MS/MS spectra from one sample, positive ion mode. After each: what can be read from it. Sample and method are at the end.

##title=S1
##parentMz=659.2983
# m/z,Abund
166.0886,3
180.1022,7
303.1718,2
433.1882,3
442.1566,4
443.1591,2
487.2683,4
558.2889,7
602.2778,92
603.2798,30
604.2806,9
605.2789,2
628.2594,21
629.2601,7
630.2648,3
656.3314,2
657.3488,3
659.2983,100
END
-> Likely CNC(=O)NC(CCN1CCOCC1)C(=O)NC(CCC(Cc1ccccc1)NC(=O)OCc1cncs1)Cc1ccccc1 (C33H44N6O5S, [M+Na]+). Likely class: Carboxylic acids and derivatives. This ion alone may not settle the call. Confidence 0.74. Retention 263 s.
Peak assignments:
- 659.2983 C33H44N6NaO5S+ (precursor)
- 442.1566 C26H24N3O2S+
- 180.1022 C10H14NO2+

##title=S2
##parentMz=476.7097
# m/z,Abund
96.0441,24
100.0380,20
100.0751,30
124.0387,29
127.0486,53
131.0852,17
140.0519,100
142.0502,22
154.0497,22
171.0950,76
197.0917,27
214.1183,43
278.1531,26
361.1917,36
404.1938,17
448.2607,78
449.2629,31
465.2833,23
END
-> Low-mass fragments fit 154.0497 C7H8NO3+, 131.0852 C10H11+, 96.0441 C5H6NO+. Retention 285 s.

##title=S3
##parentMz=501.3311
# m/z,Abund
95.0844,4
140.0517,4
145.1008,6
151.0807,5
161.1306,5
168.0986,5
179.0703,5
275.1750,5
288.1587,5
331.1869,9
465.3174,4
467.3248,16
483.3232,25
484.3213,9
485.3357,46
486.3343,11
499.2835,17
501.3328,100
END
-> Ion formula probably C29H45N2O5+. This scan alone may not settle the call. Retention 287 s.

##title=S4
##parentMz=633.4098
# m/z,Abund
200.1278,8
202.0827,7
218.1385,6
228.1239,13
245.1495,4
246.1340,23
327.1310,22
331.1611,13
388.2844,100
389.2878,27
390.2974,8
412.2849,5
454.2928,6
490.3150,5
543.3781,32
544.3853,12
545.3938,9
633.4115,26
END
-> Tentative formulas, best first: C35H57N2O8+, score 0.29. Retention 289 s.

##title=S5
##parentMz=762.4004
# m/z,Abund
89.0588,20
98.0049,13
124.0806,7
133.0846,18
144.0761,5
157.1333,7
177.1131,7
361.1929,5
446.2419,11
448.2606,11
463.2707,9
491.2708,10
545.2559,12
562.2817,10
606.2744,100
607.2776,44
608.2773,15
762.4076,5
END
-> Low-mass fragments fit 157.1333 C8H17N2O+, 144.0761 C5H10N3O2+, 89.0588 C4H9O2+. Retention 293 s.

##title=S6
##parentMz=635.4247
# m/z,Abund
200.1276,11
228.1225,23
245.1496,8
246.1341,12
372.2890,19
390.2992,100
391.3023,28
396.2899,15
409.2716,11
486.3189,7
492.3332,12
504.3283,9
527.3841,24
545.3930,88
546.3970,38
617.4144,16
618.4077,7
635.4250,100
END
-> Tentative formulas, best first: C35H59N2O8+, score 0.88. The first would be C35H58N2O8 as [M+H]+. Under C35H59N2O8+: fragment formulas: 617.4144 C35H57N2O7+, 545.3930 C32H53N2O5+, 527.3841 C32H51N2O4+, 504.3283 C29H46NO6+, 486.3189 C29H44NO5+, 396.2899 C26H38NO2+, 390.2992 C24H40NO3+, 372.2890 C24H38NO2+, 245.1496 C11H21N2O4+, 228.1225 C11H18NO4+, 200.1276 C10H18NO3+. Precursor loses H2O to 617.4144. Retention 303 s.

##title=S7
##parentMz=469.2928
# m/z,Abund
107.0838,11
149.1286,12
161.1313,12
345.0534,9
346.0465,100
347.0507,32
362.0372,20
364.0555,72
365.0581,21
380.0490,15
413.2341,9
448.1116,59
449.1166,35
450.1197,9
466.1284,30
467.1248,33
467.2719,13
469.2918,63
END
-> Ion formula probably C27H42NaO5+. This ion alone may not settle the call. Some main peaks are unassigned, so the spectrum may be mixed. Retention 329 s.

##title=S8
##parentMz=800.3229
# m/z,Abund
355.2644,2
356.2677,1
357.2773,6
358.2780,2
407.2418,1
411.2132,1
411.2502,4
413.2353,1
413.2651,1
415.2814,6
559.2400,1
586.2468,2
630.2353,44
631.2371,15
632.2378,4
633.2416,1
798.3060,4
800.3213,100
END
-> Ion formula probably C39H51N7NaO6S2+. Likely class: Carboxylic acids and derivatives. Confidence 0.77. Retention 331 s.

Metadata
Sample origin: Homo sapiens
Acquired on: maXis
Preparation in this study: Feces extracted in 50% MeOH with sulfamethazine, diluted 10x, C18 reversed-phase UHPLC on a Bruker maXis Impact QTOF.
Study design: Fecal samples from people with HIV who use opioids and methamphetamine were profiled by untargeted metabolomics. Each sample was run with and without a buffer, alongside blanks and standard mixes. The design mainly compares the two preparations.
Treatment: no buffer
Extract: 50% methanol
Material: feces
Method: C18 RP-UHPLC, Bruker maXis Impact
Clinical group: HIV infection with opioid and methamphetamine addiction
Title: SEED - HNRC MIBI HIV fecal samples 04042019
Tags: CMI, SEED, HIV, fecal, Human
